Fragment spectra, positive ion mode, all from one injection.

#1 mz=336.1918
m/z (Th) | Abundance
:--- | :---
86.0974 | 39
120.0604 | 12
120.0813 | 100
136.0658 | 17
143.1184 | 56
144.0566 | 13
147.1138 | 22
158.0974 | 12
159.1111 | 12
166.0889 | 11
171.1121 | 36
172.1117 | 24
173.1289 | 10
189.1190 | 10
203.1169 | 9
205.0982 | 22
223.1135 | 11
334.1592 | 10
Best ion formula, uncertain: C17H26N3O4+. Observed at 148 s.
Fragment ions: 223.1135: C16H15O+ | 205.0982: C11H13N2O2+ | 203.1169: C12H15N2O+ | 173.1289: C8H17N2O2+ | 172.1117: C12H14N+ | 171.1121: C8H15N2O2+ | 158.0974: C11H12N+ | 147.1138: C6H15N2O2+ | 144.0566: C8H6N3+ | 143.1184: C7H15N2O+ | 120.0813: C8H10N+ | 86.0974: C5H12N+
Candidates for C17H25N3O4 [M+H]+, with the chance of each: Gly-Leu-Phe, CC(C)CC(NC(=O)CN)C(=O)NC(Cc1ccccc1)C(=O)O, p=0.19 | Leu-Gly-Phe, CC(C)CC(N)C(=O)NCC(=O)NC(Cc1ccccc1)C(=O)O, p=0.11 | Phe-Gly-Leu, CC(C)CC(NC(=O)CNC(=O)C(N)Cc1ccccc1)C(=O)O, p=0.09 | Ile-Gly-Phe, CCC(C)C(N)C(=O)NCC(=O)NC(Cc1ccccc1)C(=O)O, p=0.06 | Phe-Gly-Ile, CCC(C)C(NC(=O)CNC(=O)C(N)Cc1ccccc1)C(=O)O, p=0.03 | something else, p=0.52

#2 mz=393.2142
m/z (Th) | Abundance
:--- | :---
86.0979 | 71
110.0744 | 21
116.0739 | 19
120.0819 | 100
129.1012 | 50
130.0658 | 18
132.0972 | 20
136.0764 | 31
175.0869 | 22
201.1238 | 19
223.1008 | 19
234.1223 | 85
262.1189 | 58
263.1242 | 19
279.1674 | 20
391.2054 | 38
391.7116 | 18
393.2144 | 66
Best ion formula, uncertain: C19H29N4O5+. The call may need more than this one scan. Observed at 148 s.
Fragment ions: 393.2144: precursor | 279.1674: C10H23N4O5+ | 262.1189: C13H16N3O3+ | 234.1223: C12H16N3O2+ | 201.1238: C9H17N2O3+ | 175.0869: C10H11N2O+ | 136.0764: C8H10NO+ | 130.0658: C9H8N+ | 129.1012: C6H13N2O+ | 120.0819: C8H10N+

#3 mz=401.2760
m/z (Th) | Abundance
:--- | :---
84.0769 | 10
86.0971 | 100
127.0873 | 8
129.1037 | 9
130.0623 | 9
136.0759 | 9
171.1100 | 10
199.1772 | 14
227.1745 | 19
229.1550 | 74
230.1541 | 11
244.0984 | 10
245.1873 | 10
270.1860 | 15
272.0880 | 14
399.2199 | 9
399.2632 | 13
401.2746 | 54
Ion C19H37N4O5+, likely [M+H]+ of C19H36N4O5; structure open. This scan alone may not settle the call. Observed at 148 s.
Fragment ions: 401.2746: precursor | 270.1860: C18H24NO+ | 245.1873: C12H25N2O3+ | 229.1550: C11H21N2O3+ | 227.1745: C12H23N2O2+ | 136.0759: C8H10NO+ | 129.1037: C6H13N2O+ | 127.0873: C6H11N2O+ | 86.0971: C5H12N+

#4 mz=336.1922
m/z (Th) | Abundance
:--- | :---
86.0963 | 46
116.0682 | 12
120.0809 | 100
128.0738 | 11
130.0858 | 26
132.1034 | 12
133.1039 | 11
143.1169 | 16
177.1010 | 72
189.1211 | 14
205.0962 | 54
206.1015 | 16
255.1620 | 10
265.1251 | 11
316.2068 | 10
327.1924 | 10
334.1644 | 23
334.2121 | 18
Ion C17H26N3O4+, likely [M+H]+ of C17H25N3O4; structure open. Observed at 151 s.
Fragment ions: 205.0962: C11H13N2O2+ | 177.1010: C10H13N2O+ | 143.1169: C7H15N2O+ | 132.1034: C6H14NO2+ | 130.0858: C6H12NO2+ | 120.0809: C8H10N+ | 86.0963: C5H12N+
Candidates for C17H25N3O4 [M+H]+, with the chance of each: Phe-Gly-Leu, CC(C)CC(NC(=O)CNC(=O)C(N)Cc1ccccc1)C(=O)O, p=0.19 | Gly-Phe-Leu, CC(C)CC(NC(=O)C(Cc1ccccc1)NC(=O)CN)C(=O)O, p=0.10 | Leu-Gly-Phe, CC(C)CC(N)C(=O)NCC(=O)NC(Cc1ccccc1)C(=O)O, p=0.08 | Gly-Leu-Phe, CC(C)CC(NC(=O)CN)C(=O)NC(Cc1ccccc1)C(=O)O, p=0.07 | Phe-Gly-Ile, CCC(C)C(NC(=O)CNC(=O)C(N)Cc1ccccc1)C(=O)O, p=0.04 | something else, p=0.52

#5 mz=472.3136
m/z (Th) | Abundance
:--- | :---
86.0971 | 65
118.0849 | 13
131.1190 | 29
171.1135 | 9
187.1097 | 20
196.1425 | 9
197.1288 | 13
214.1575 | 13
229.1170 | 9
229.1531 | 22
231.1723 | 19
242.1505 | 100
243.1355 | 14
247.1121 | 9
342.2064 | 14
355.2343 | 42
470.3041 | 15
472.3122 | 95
Best ion formula, uncertain: C22H42N5O6+. Observed at 151 s.
Fragment ions: 472.3122: precursor | 355.2343: C17H31N4O4+ | 247.1121: C18H15O+ | 243.1355: C11H19N2O4+ | 242.1505: C11H20N3O3+ | 231.1723: C11H23N2O3+ | 214.1575: C15H20N+ | 197.1288: C10H17N2O2+ | 171.1135: C8H15N2O2+ | 131.1190: C6H15N2O+ | 86.0971: C5H12N+

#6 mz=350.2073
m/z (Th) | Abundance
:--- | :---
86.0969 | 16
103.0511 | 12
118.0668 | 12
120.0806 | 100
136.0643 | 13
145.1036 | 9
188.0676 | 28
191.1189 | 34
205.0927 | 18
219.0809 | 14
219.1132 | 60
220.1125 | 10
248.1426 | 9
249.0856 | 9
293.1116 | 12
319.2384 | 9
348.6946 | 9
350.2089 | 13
Ion C18H28N3O4+, likely [M+H]+ of C18H27N3O4; structure open. Observed at 151 s.
Fragment ions: 350.2089: precursor | 249.0856: C12H13N2O4+ | 220.1125: C16H14N+ | 219.1132: C12H15N2O2+ | 191.1189: C11H15N2O+ | 188.0676: C6H10N3O4+ | 120.0806: C8H10N+ | 103.0511: C3H7N2O2+ | 86.0969: C5H12N+
Candidates for C18H27N3O4 [M+H]+, with the chance of each: Ala-Phe-Leu, CC(C)CC(NC(=O)C(Cc1ccccc1)NC(=O)C(C)N)C(=O)O, p=0.15 | Ala-Phe-Ile, CCC(C)C(NC(=O)C(Cc1ccccc1)NC(=O)C(C)N)C(=O)O, p=0.10 | something else, p=0.75

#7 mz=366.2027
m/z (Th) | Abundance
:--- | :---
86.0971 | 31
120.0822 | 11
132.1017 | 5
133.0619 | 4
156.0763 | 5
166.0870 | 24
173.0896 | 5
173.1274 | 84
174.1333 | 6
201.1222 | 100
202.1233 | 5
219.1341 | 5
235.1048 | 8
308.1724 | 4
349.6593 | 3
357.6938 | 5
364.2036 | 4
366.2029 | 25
Ion C18H28N3O5+, likely [M+H]+ of C18H27N3O5; structure open. Observed at 152 s.
Fragment ions: 366.2029: precursor | 219.1341: C9H19N2O4+ | 201.1222: C9H17N2O3+ | 173.1274: C8H17N2O2+ | 166.0870: C9H12NO2+ | 156.0763: C6H10N3O2+ | 132.1017: C6H14NO2+ | 120.0822: C8H10N+ | 86.0971: C5H12N+
Candidates for C18H27N3O5 [M+H]+, with the chance of each: Ser-Leu-Phe, CC(C)CC(NC(=O)C(N)CO)C(=O)NC(Cc1ccccc1)C(=O)O, p=0.08 | Ser-Ile-Phe, CCC(C)C(NC(=O)C(N)CO)C(=O)NC(Cc1ccccc1)C(=O)O, p=0.05 | something else, p=0.87

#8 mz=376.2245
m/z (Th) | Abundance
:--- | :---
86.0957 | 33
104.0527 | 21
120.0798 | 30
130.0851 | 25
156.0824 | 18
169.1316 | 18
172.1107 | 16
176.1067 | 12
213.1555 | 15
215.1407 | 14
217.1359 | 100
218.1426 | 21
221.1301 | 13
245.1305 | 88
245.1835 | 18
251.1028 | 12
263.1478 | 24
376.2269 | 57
Best ion formula, uncertain: C20H30N3O4+. The call may need more than this one scan. Observed at 153 s.
Fragment ions: 376.2269: precursor | 251.1028: C12H15N2O4+ | 245.1305: C14H17N2O2+ | 221.1301: C12H17N2O2+ | 215.1407: C10H19N2O3+ | 176.1067: C11H14NO+ | 130.0851: C6H12NO2+ | 120.0798: C8H10N+ | 86.0957: C5H12N+

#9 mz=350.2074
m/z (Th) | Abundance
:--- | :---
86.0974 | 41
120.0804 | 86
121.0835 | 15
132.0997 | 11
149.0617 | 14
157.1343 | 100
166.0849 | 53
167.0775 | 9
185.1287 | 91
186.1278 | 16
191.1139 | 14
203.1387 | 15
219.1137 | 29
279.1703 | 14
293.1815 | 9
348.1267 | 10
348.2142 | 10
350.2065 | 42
Tentatively Ala-Leu-Phe, CC(C)CC(NC(=O)C(C)N)C(=O)NC(Cc1ccccc1)C(=O)O or a related isomer (C18H27N3O4, [M+H]+). Observed at 154 s.
Fragment ions: 350.2065: precursor | 279.1703: C15H23N2O3+ | 219.1137: C12H15N2O2+ | 203.1387: C9H19N2O3+ | 186.1278: C13H16N+ | 185.1287: C9H17N2O2+ | 157.1343: C8H17N2O+ | 120.0804: C8H10N+ | 86.0974: C5H12N+
Candidates for C18H27N3O4 [M+H]+, with the chance of each: Ala-Leu-Phe, CC(C)CC(NC(=O)C(C)N)C(=O)NC(Cc1ccccc1)C(=O)O, p=0.40 | Ala-Ile-Phe, CCC(C)C(NC(=O)C(C)N)C(=O)NC(Cc1ccccc1)C(=O)O, p=0.04 | Ala-Phe-Leu, CC(C)CC(NC(=O)C(Cc1ccccc1)NC(=O)C(C)N)C(=O)O, p=0.03 | something else, p=0.53

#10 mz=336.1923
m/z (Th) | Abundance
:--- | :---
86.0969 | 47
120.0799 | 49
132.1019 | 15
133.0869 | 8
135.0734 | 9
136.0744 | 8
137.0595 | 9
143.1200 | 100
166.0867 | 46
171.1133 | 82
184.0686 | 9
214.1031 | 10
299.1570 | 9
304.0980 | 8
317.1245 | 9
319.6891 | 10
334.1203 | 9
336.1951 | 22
Ion C17H26N3O4+, likely [M+H]+ of C17H25N3O4; structure open. Observed at 154 s.
Fragment ions: 336.1951: precursor | 171.1133: C8H15N2O2+ | 166.0867: C9H12NO2+ | 137.0595: C8H9O2+ | 132.1019: C6H14NO2+ | 120.0799: C8H10N+ | 86.0969: C5H12N+
Candidates for C17H25N3O4 [M+H]+, with the chance of each: Gly-Leu-Phe, CC(C)CC(NC(=O)CN)C(=O)NC(Cc1ccccc1)C(=O)O, p=0.11 | Leu-Gly-Phe, CC(C)CC(N)C(=O)NCC(=O)NC(Cc1ccccc1)C(=O)O, p=0.05 | Val-Ala-Phe, CC(NC(=O)C(N)C(C)C)C(=O)NC(Cc1ccccc1)C(=O)O, p=0.04 | something else, p=0.80

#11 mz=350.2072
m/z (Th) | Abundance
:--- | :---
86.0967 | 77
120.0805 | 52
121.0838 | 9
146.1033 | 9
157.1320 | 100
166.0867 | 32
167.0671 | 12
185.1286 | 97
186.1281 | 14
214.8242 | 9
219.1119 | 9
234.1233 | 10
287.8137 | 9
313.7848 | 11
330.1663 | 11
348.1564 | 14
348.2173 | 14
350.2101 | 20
Ion formula C18H28N3O4+; adduct and structure open. Observed at 155 s.
Fragment ions: 350.2101: precursor | 234.1233: C12H16N3O2+ | 219.1119: C12H15N2O2+ | 186.1281: C13H16N+ | 185.1286: C9H17N2O2+ | 166.0867: C9H12NO2+ | 120.0805: C8H10N+ | 86.0967: C5H12N+

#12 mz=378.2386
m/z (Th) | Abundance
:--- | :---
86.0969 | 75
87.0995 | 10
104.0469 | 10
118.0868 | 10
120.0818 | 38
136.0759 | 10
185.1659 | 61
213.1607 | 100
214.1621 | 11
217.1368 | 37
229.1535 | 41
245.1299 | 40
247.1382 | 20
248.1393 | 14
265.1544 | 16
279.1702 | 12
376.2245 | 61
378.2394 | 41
Tentatively Val-Leu-Phe, CC(C)CC(NC(=O)C(N)C(C)C)C(=O)NC(Cc1ccccc1)C(=O)O or a related isomer (C20H31N3O4, [M+H]+). Observed at 155 s.
Fragment ions: 378.2394: precursor | 279.1702: C15H23N2O3+ | 265.1544: C14H21N2O3+ | 248.1393: C13H18N3O2+ | 245.1299: C14H17N2O2+ | 229.1535: C11H21N2O3+ | 213.1607: C11H21N2O2+ | 185.1659: C10H21N2O+ | 136.0759: C8H10NO+ | 120.0818: C8H10N+ | 118.0868: C5H12NO2+ | 86.0969: C5H12N+
Candidates for C20H31N3O4 [M+H]+, with the chance of each: Leu-Val-Phe, CC(C)CC(N)C(=O)NC(C(=O)NC(Cc1ccccc1)C(=O)O)C(C)C, p=0.15 | Ile-Val-Phe, CCC(C)C(N)C(=O)NC(C(=O)NC(Cc1ccccc1)C(=O)O)C(C)C, p=0.08 | Val-Ile-Phe, CCC(C)C(NC(=O)C(N)C(C)C)C(=O)NC(Cc1ccccc1)C(=O)O, p=0.05 | Val-Leu-Phe, CC(C)CC(NC(=O)C(N)C(C)C)C(=O)NC(Cc1ccccc1)C(=O)O, p=0.04 | something else, p=0.68

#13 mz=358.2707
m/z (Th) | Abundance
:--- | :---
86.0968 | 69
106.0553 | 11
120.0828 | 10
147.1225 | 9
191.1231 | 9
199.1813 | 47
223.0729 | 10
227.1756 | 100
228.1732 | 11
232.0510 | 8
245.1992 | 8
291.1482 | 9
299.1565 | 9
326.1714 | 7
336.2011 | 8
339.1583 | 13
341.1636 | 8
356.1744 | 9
Best ion formula, uncertain: C18H36N3O4+. Observed at 156 s.
Fragment ions: 228.1732: C16H22N+ | 227.1756: C12H23N2O2+ | 199.1813: C11H23N2O+ | 86.0968: C5H12N+
Candidates for C18H35N3O4 [M+H]+, with the chance of each: Leu-leu-leu, CC(C)CC(N)C(=O)NC(CC(C)C)C(=O)NC(CC(C)C)C(=O)O, p=0.12 | Ile-Ile-Ile, CCC(C)C(N)C(=O)NC(C(=O)NC(C(=O)O)C(C)CC)C(C)CC, p=0.09 | Leu-Ile-Ile, CCC(C)C(NC(=O)C(NC(=O)C(N)CC(C)C)C(C)CC)C(=O)O, p=0.08 | Leu-Leu-Ile, CCC(C)C(NC(=O)C(CC(C)C)NC(=O)C(N)CC(C)C)C(=O)O, p=0.06 | Leucyl-leucyl-norleucine, CCCCC(NC(=O)C(CC(C)C)NC(=O)C(N)CC(C)C)C(=O)O, p=0.05 | something else, p=0.60

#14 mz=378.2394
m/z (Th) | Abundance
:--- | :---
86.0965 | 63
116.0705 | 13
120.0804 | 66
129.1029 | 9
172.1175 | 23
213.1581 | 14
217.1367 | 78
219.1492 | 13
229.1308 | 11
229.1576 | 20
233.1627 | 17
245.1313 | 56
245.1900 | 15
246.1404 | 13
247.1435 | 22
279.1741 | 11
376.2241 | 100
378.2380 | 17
Best ion formula, uncertain: C20H32N3O4+. Observed at 156 s.
Fragment ions: 378.2380: precursor | 247.1435: C14H19N2O2+ | 245.1900: C17H25O+ | 245.1313: C19H17+ | 219.1492: C13H19N2O+ | 213.1581: C11H21N2O2+ | 129.1029: C6H13N2O+ | 120.0804: C8H10N+ | 116.0705: C5H10NO2+ | 86.0965: C5H12N+

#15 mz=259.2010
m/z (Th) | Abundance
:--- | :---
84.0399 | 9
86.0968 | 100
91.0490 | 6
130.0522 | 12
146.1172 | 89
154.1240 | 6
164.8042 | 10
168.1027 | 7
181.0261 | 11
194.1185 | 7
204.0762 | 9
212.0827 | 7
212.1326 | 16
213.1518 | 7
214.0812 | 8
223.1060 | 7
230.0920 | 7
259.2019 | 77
Best ion formula, uncertain: C13H27N2O3+. Class: Carboxylic acids and derivatives. Observed at 157 s.
Fragment ions: 259.2019: precursor | 154.1240: C9H16NO+ | 146.1172: C7H16NO2+ | 91.0490: C2H7N2O2+ | 86.0968: C5H12N+
Candidates for C13H26N2O3 [M+H]+, with the chance of each: Leu-leu-ome, COC(=O)C(CC(C)C)NC(=O)C(N)CC(C)C, p=0.18 | something else, p=0.82

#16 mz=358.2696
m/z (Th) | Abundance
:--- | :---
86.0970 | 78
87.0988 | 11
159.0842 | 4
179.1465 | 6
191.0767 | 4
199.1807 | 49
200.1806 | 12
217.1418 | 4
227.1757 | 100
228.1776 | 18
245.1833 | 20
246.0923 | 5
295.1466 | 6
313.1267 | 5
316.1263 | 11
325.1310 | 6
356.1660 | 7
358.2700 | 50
Ion C18H36N3O4+, likely [M+H]+ of C18H35N3O4; structure open. This scan alone may not settle the call. Observed at 162 s.
Fragment ions: 358.2700: precursor | 227.1757: C12H23N2O2+ | 199.1807: C11H23N2O+ | 86.0970: C5H12N+
Candidates for C18H35N3O4 [M+H]+, with the chance of each: Leu-leu-leu, CC(C)CC(N)C(=O)NC(CC(C)C)C(=O)NC(CC(C)C)C(=O)O, p=0.13 | Ile-Ile-Ile, CCC(C)C(N)C(=O)NC(C(=O)NC(C(=O)O)C(C)CC)C(C)CC, p=0.03 | something else, p=0.84

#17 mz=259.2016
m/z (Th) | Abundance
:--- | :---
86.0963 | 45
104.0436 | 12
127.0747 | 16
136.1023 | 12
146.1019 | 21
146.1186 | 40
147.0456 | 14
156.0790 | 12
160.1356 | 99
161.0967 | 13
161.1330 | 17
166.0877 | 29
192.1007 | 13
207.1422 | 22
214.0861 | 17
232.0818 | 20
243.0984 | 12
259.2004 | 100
Best ion formula, uncertain: C13H27N2O3+. This scan alone may not settle the call. Much of the strong signal is not assigned to this ion. Observed at 163 s.

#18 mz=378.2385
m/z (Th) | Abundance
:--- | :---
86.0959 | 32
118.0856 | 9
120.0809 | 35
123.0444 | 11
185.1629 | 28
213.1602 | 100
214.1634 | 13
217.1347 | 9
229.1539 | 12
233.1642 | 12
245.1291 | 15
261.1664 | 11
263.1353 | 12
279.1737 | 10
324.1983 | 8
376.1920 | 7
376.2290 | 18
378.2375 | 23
Tentatively Val-Leu-Phe, CC(C)CC(NC(=O)C(N)C(C)C)C(=O)NC(Cc1ccccc1)C(=O)O or a related isomer (C20H31N3O4, [M+H]+). Class: Polypeptides. Observed at 163 s.
Fragment ions: 378.2375: precursor | 245.1291: C14H17N2O2+ | 233.1642: C14H21N2O+ | 229.1539: C11H21N2O3+ | 217.1347: C13H17N2O+ | 213.1602: C11H21N2O2+ | 123.0444: C7H7O2+ | 120.0809: C8H10N+ | 118.0856: C5H12NO2+ | 86.0959: C5H12N+
Candidates for C20H31N3O4 [M+H]+, with the chance of each: Leu-Val-Phe, CC(C)CC(N)C(=O)NC(C(=O)NC(Cc1ccccc1)C(=O)O)C(C)C, p=0.15 | Ile-Val-Phe, CCC(C)C(N)C(=O)NC(C(=O)NC(Cc1ccccc1)C(=O)O)C(C)C, p=0.08 | Val-Ile-Phe, CCC(C)C(NC(=O)C(N)C(C)C)C(=O)NC(Cc1ccccc1)C(=O)O, p=0.05 | Val-Leu-Phe, CC(C)CC(NC(=O)C(N)C(C)C)C(=O)NC(Cc1ccccc1)C(=O)O, p=0.04 | something else, p=0.68

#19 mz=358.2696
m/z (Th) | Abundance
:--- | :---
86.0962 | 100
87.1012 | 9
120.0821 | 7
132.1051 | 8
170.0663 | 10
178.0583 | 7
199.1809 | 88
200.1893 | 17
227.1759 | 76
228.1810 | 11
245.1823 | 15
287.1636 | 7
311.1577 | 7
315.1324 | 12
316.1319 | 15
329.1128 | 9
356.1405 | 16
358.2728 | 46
Ion C18H36N3O4+, likely [M+H]+ of C18H35N3O4; structure open. Observed at 164 s.
Fragment ions: 358.2728: precursor | 227.1759: C12H23N2O2+ | 199.1809: C11H23N2O+ | 120.0821: C8H10N+ | 86.0962: C5H12N+
Candidates for C18H35N3O4 [M+H]+, with the chance of each: Leu-leu-leu, CC(C)CC(N)C(=O)NC(CC(C)C)C(=O)NC(CC(C)C)C(=O)O, p=0.14 | Ile-Ile-Ile, CCC(C)C(N)C(=O)NC(C(=O)NC(C(=O)O)C(C)CC)C(C)CC, p=0.08 | Ile-Ile-Leu, CCC(C)C(N)C(=O)NC(C(=O)NC(CC(C)C)C(=O)O)C(C)CC, p=0.07 | Ile-Leu-Leu, CCC(C)C(N)C(=O)NC(CC(C)C)C(=O)NC(CC(C)C)C(=O)O, p=0.06 | Leu-Ile-Ile, CCC(C)C(NC(=O)C(NC(=O)C(N)CC(C)C)C(C)CC)C(=O)O, p=0.05 | something else, p=0.60

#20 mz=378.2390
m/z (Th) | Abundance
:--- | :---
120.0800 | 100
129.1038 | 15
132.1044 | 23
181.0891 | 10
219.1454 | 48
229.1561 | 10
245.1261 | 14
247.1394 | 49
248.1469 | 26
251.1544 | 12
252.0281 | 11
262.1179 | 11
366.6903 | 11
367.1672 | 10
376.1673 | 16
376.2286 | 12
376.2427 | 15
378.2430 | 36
Ion C20H32N3O4+, likely [M+H]+ of C20H31N3O4; structure open. Observed at 171 s.

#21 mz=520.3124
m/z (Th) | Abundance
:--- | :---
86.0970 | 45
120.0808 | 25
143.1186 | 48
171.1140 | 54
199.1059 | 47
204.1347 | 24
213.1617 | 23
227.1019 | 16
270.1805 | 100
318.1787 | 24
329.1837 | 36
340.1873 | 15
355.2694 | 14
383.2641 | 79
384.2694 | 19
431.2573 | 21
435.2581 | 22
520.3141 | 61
Best ion formula, uncertain: C26H42N5O6+. The call may need more than this one scan. Observed at 172 s.
Fragment ions: 520.3141: precursor | 435.2581: C22H35N4O5+ | 431.2573: C24H35N2O5+ | 383.2641: C19H35N4O4+ | 355.2694: C18H35N4O3+ | 340.1873: C16H26N3O5+ | 318.1787: C12H24N5O5+ | 270.1805: C13H24N3O3+ | 227.1019: C10H15N2O4+ | 213.1617: C11H21N2O2+ | 204.1347: C8H18N3O3+ | 171.1140: C8H15N2O2+ | 143.1186: C7H15N2O+ | 120.0808: C8H10N+ | 86.0970: C5H12N+
Candidates for C26H41N5O6 [M+H]+, with the chance of each: CCC(C)C(NC(=O)C1CCCN1C(=O)C(Cc1ccc(O)cc1)NC(=O)C(N)CCCCN)C(=O)O (in silico), p=0.06 | CC(C)CC(NC(=O)C1CCCN1C(=O)C(Cc1ccc(O)cc1)NC(=O)C(N)CCCCN)C(=O)O (in silico), p=0.05 | something else, p=0.89

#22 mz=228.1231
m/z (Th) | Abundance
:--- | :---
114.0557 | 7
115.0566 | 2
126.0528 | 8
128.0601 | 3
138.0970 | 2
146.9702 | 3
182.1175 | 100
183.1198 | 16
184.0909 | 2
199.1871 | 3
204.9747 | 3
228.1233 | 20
Best ion formula, uncertain: C11H18NO4+. This scan alone may not settle the call. Observed at 173 s.
Fragment ions: 228.1233: precursor | 182.1175: C10H16NO2+ | 114.0557: C5H8NO2+

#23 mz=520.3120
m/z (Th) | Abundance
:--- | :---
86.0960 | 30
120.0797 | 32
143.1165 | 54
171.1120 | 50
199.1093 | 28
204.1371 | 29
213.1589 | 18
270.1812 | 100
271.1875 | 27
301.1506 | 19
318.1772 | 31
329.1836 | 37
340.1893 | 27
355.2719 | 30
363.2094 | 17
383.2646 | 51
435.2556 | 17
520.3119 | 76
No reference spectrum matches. No confident formula. Fragments with one fitting formula: 86.0960 C5H12N+. Often a marker: 86.0960 (leucine or isoleucine immonium); isomers are possible. Observed at 173 s.

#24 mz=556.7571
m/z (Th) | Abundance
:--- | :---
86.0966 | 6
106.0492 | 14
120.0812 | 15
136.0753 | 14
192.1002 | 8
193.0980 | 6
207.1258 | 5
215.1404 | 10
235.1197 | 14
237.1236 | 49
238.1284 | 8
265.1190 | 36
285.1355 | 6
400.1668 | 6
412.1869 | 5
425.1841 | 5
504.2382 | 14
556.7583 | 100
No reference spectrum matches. No confident formula. Fragments with one fitting formula: 120.0812 C8H10N+, 106.0492 C3H8NO3+, 86.0966 C5H12N+. Often a marker: 120.0812 (phenylalanine immonium); isomers are possible. Observed at 177 s.

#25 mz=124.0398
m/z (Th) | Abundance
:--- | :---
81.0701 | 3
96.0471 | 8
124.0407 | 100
Best ion formula, uncertain: C6H6NO2+. This scan alone may not settle the call. Observed at 178 s.

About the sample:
Organism or sample type: Mus musculus
Instrument: Bruker impact HD (Q-TOF)
Preparation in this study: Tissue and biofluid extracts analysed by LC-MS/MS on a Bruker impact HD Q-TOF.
Time: embryonic day 17.5
Treatment: poly(I:C) (maternal immune stimulation)
Data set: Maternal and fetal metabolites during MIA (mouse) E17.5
Keywords: Microbiome, pregnancy, fetomaternal
